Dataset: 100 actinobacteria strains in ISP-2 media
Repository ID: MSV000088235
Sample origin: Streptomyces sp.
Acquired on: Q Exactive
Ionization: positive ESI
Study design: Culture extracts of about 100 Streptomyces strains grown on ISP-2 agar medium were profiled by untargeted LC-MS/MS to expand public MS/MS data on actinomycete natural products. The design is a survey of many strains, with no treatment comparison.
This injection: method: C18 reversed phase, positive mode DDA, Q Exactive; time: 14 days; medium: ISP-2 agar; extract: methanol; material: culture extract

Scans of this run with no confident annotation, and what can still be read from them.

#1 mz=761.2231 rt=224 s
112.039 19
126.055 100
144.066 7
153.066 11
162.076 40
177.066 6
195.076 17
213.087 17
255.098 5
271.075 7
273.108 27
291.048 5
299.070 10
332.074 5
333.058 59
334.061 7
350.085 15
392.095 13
Small ions: 153.066 C7H9N2O2+, 144.066 C6H10NO3+, 126.055 C6H8NO2+, 112.039 C5H6NO2+. Formula: undetermined. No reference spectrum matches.

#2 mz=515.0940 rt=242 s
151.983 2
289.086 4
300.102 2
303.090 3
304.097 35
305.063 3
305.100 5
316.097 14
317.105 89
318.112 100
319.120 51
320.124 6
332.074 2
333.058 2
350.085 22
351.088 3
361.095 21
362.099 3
Formula candidates: C24H23N2O7S2+ 0.13. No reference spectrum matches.

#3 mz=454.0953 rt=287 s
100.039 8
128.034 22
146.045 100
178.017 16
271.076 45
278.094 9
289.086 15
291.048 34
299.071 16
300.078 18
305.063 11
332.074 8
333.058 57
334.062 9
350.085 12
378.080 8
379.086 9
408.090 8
Formula candidates: C23H20NO7S+ 0.69; C15H24N3O9S2+ 0.14. Assuming C23H20NO7S+: peaks explained: 408.090 C22H18NO5S+, 378.080 C21H16NO4S+, 350.085 C20H16NO3S+, 333.058 C20H13O3S+, 332.074 C20H14NO2S+, 305.063 C19H13O2S+, 299.071 C20H11O3+, 291.048 C18H11O2S+, 289.086 C19H13O3+, 271.076 C19H11O2+, 178.017 C5H8NO4S+, 146.045 C5H8NO4+, 128.034 C5H6NO3+, 100.039 C4H6NO2+. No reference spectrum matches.

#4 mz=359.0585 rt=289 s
105.034 1
113.059 1
123.080 2
125.060 1
183.044 4 C12H7O2+
215.086 4 C17H11+
233.096 5 C17H13O+
243.081 10
244.084 1
259.076 3
261.091 100 C18H13O2+
262.094 11
277.086 14 C18H13O3+
278.094 13 C18H14O3+•
279.102 27 C18H15O3+
280.105 4
Ion formula probably C18H15O6S+. Estimated probability 0.73.

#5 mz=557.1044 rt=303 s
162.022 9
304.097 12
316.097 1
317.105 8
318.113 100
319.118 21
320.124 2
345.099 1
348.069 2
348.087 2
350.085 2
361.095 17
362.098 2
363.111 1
Formula candidates: C25H21N2O13+ 0.18; C22H25N2O13S+ 0.13. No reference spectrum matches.

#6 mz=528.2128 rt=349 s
123.042 2
123.080 3
200.139 14 C9H18N3O2+
301.086 6 C20H13O3+
318.113 2
353.129 2
442.213 3
454.213 5 C28H28N3O3+
470.208 12 C28H28N3O4+
471.211 2
472.224 29 C28H30N3O4+
473.227 4
482.207 5 C29H28N3O4+
498.203 13 C29H28N3O5+
499.205 3
500.219 85 C29H30N3O5+
501.222 15
528.213 100 precursor
Ion formula probably C30H30N3O6+. Estimated probability 0.84.

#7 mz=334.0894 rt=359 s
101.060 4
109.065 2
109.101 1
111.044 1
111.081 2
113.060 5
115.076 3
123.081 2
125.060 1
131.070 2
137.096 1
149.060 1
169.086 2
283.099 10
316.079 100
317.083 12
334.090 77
Precursor loses H2O to 316.079. Formula candidates: C14H17NNaO7+ 0.61; C20H16NO2S+ 0.21. If right, neutral C14H17NO7, [M+Na]+. Assuming C14H17NNaO7+: fragment formulas: 316.079 C14H15NNaO6+, 113.060 C6H9O2+, 101.060 C5H9O2+. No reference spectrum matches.

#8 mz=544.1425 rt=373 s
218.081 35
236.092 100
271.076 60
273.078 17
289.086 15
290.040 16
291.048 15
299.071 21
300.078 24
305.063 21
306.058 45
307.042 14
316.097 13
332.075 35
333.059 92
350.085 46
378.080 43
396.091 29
Formula candidates: C30H26NO7S+ 0.62. If right, neutral C30H25NO7S, [M+H]+. Assuming C30H26NO7S+: peaks explained: 396.091 C21H18NO5S+, 378.080 C21H16NO4S+, 350.085 C20H16NO3S+, 333.059 C20H13O3S+, 316.097 C20H14NO3+, 307.042 C18H11O3S+, 306.058 C18H12NO2S+, 305.063 C19H13O2S+, 299.071 C20H11O3+, 291.048 C18H11O2S+, 289.086 C19H13O3+, 271.076 C19H11O2+, 236.092 C12H14NO4+, 218.081 C12H12NO3+. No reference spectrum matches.
